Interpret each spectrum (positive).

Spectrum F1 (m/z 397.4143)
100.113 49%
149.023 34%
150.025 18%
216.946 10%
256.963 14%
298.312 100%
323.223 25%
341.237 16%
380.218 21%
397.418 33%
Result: Best ion formula, uncertain: C25H53N2O+. Estimated probability 0.83. Observed at 3.7 min.
Annotated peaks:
397.418 = C25H53N2O+ (precursor)
298.312 = C19H40NO+ (loss of C6H13N)
100.113 = C6H14N+

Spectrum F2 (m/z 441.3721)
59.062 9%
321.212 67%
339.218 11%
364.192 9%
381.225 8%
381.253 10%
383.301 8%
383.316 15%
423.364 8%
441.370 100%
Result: Losses from the precursor: H2O to 423.364. Observed at 3.8 min.

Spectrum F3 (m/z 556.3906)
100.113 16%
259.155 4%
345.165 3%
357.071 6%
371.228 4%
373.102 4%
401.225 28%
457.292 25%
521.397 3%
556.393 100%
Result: By mass alone: 100.113 C6H14N+. Observed at 3.8 min.

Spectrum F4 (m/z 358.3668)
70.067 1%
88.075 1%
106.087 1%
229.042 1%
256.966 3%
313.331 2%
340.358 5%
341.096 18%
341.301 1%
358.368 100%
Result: Best ion formula, uncertain: C22H48NO2+. The call may need more than this one scan. Observed at 3.9 min.

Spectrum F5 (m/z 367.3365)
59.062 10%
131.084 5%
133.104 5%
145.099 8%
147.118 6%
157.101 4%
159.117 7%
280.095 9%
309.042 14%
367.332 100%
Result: By mass alone: 159.117 C12H15+, 147.118 C11H15+. Observed at 3.9 min.

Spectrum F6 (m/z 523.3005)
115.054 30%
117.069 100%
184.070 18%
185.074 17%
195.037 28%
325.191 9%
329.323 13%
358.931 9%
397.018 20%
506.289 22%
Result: By mass alone: 115.054 C9H7+. Observed at 3.9 min.

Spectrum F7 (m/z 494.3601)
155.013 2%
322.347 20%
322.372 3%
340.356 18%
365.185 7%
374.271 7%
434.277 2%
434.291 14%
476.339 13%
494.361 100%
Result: Best ion formula, uncertain: C25H53NO6P+. Observed at 4.0 min.

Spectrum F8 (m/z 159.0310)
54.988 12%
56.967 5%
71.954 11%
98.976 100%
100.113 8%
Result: Likely inorganic or metal-containing ion. Estimated probability 0.80. Observed at 4.3 min.

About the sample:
Organism: Homo sapiens
Sample metadata: method: positive mode QTOF; material: cultured liver cells; strain: Huh-7
Title: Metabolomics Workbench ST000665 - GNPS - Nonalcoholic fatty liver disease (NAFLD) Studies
